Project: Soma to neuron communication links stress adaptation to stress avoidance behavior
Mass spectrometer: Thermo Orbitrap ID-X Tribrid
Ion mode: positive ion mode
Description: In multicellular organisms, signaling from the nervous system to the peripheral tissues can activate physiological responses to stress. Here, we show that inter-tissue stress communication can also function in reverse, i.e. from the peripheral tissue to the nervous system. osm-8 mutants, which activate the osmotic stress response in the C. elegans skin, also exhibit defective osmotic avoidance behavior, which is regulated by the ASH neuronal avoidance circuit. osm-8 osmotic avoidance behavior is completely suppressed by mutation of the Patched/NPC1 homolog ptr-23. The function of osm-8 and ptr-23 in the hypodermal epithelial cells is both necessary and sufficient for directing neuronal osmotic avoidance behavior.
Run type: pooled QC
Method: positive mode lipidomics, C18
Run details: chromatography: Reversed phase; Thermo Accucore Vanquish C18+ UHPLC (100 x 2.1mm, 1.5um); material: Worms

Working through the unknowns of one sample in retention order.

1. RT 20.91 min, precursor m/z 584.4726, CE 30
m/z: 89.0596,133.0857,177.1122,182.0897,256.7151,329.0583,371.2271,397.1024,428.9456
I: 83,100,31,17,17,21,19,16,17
ann: C4H9O2+,C6H13O3+,C8H17O4+,-,-,-,C16H35O9+,-,-
Result: [M+NH4]+ of C30H62O9; a weak lead is CCCCCCCCCCCCCCOCCOCCOCCOCCOCCOCCOCCOCCO or something close to it. Likely class: Organooxygen compounds. Confidence 0.58.
Ranked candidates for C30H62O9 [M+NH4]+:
CCCCCCCCCCCCCCOCCOCCOCCOCCOCCOCCOCCOCCO, p=0.58
other, p=0.42

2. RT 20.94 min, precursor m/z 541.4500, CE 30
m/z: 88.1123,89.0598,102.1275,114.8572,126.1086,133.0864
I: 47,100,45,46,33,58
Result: Best ion formula, uncertain: C28H62NO8+. What was isolated is the M+1 isotope of that ion. Confidence 0.70.

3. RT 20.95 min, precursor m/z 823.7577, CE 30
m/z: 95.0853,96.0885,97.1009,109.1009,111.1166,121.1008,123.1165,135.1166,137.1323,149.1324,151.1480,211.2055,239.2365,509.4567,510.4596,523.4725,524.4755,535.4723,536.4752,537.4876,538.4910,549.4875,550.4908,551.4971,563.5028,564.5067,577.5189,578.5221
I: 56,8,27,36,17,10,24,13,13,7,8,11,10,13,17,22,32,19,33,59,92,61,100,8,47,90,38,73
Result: The ion is C51H100NO6+. Likely class: Glycerolipids. What was isolated is the M+1 isotope of that ion. Confidence 0.96.

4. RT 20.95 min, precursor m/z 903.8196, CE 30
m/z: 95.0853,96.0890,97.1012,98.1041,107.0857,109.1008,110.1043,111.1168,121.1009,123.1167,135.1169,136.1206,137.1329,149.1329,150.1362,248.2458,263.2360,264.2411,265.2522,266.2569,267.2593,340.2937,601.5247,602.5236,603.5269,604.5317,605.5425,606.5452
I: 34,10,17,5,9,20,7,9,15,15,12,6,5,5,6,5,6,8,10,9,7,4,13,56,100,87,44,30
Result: The ion is C57H108NO6+. What was isolated is the M+1 isotope of that ion.

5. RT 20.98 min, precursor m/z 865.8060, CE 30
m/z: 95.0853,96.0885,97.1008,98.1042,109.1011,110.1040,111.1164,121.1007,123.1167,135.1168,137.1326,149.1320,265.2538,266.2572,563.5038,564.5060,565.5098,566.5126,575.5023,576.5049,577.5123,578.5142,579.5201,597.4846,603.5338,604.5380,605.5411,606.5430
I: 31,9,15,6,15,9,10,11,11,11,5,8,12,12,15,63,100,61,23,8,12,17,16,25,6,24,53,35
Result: Best ion formula, uncertain: C54H106NO6+. What was isolated is the M+1 isotope of that ion.

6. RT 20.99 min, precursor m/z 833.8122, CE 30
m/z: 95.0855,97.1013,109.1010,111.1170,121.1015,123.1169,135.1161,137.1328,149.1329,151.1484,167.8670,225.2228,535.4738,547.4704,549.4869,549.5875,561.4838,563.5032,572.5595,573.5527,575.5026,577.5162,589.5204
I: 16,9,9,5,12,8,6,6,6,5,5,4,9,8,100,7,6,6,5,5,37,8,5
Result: By mass alone: 135.1161 C10H15+, 123.1169 C9H15+, 109.1010 C8H13+, 97.1013 C7H13+, 95.0855 C7H11+. No formula scored well. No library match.

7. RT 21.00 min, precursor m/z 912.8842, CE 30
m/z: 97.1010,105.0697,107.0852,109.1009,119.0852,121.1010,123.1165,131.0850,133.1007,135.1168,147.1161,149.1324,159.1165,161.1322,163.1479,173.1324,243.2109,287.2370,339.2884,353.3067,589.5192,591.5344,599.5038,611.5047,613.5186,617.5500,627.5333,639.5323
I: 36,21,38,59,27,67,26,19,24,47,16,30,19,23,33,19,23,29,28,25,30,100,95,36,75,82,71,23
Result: By mass alone: 173.1324 C13H17+, 163.1479 C12H19+, 161.1322 C12H17+, 159.1165 C12H15+, 149.1324 C11H17+, 147.1161 C11H15+, 135.1168 C10H15+, 133.1007 C10H13+, 131.0850 C10H11+, 123.1165 C9H15+, 121.1010 C9H13+, 119.0852 C9H11+, 109.1009 C8H13+, 107.0852 C8H11+, 105.0697 C8H9+, 97.1010 C7H13+. No formula scored well. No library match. The spectrum may be mixed.

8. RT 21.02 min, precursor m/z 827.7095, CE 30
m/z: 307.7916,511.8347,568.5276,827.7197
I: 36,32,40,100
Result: The ion is C51H96NaO6+. Another ion of the same compound would help confirm this. Some main peaks are unassigned, so the spectrum may be mixed.

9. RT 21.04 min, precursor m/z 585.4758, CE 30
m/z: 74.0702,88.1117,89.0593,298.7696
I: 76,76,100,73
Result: Best ion formula, uncertain: C30H66NO9+. What was isolated is the M+1 isotope of that ion. Confidence 0.66.

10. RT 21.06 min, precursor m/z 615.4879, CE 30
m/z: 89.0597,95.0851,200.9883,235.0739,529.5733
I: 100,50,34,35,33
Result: Best ion formula, uncertain: C31H68NO10+. What was isolated is the M+1 isotope of that ion. Confidence 0.70.

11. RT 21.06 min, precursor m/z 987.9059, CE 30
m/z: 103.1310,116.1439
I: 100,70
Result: Best ion formula, uncertain: C62H119N2O6+. Another ion of the same compound would help confirm this. Some main peaks are unassigned, so the spectrum may be mixed.

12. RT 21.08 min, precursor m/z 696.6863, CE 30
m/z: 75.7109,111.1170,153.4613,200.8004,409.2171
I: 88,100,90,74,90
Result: Best ion formula, uncertain: C44H90NO4+.

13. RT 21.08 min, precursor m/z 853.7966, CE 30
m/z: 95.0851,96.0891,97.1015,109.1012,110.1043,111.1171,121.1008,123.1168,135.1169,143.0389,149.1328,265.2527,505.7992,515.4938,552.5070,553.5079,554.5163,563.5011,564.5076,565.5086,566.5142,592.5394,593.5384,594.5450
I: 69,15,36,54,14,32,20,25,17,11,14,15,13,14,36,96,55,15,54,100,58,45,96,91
ann: C7H11+,-,C7H13+,C8H13+,-,C8H15+,C9H13+,C9H15+,C10H15+,-,C11H17+,C18H33O+,-,-,-,-,-,-,-,-,C35H68NO4+,-,-,C37H72NO4+
Result: The ion is C52H105N2O6+. Another ion of the same compound would help confirm this. Confidence 0.95.

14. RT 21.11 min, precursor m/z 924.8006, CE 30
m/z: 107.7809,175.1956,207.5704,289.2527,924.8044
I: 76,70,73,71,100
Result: Best ion formula, uncertain: C59H106NO6+. This scan alone may not settle the call. Some main peaks are unassigned, so the spectrum may be mixed.

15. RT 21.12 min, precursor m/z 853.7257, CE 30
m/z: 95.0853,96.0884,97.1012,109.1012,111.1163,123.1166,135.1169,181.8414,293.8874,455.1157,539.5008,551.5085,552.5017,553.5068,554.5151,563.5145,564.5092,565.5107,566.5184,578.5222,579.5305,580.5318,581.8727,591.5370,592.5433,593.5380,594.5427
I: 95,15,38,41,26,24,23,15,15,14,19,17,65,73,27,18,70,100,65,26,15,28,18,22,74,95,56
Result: Best ion formula, uncertain: C53H98NaO6+. Some main peaks are unassigned, so the spectrum may be mixed.

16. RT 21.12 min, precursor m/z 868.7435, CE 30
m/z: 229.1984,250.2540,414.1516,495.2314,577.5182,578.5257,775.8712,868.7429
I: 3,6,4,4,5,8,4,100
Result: Best ion formula, uncertain: C54H100NaO6+. What was isolated is the M+1 isotope of that ion.

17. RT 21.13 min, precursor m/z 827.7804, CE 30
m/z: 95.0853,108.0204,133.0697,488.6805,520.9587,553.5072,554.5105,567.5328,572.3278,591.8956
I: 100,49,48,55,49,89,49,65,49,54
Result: Best ion formula, uncertain: C50H103N2O6+. Another ion of the same compound would help confirm this.

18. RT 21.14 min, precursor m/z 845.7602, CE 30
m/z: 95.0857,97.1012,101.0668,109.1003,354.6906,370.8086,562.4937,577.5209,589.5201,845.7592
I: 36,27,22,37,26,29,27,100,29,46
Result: Best ion formula, uncertain: C54H101O6+.

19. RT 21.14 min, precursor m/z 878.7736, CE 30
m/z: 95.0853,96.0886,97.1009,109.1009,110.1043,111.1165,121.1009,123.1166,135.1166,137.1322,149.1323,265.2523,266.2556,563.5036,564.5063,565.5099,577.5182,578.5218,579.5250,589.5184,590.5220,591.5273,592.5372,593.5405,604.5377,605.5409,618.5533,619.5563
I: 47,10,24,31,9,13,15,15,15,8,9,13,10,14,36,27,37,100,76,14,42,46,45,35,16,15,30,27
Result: By mass alone: 149.1323 C11H17+, 137.1322 C10H17+, 135.1166 C10H15+, 123.1166 C9H15+, 121.1009 C9H13+, 111.1165 C8H15+, 109.1009 C8H13+, 97.1009 C7H13+, 95.0853 C7H11+. No formula scored well. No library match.
